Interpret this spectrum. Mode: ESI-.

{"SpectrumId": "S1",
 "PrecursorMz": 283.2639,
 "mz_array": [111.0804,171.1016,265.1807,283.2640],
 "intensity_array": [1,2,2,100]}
Ion formula C18H35O2-; adduct and structure open. Retention 90 s. Energy setting: 35.

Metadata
Acquired on: Q Exactive
Study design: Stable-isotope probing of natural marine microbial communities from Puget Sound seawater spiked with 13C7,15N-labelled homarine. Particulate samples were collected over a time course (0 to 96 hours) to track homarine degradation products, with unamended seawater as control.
Sample metadata: dose: 90 nM; setting: Puget Sound seawater, 8 m depth, summer; method: HILIC negative mode DDA; material: marine particulate matter on filter; latitude and longitude as deposited: 48.15 N, 123.01 W; time: 24 hours; treatment: 13C7,15N-labelled homarine
Title: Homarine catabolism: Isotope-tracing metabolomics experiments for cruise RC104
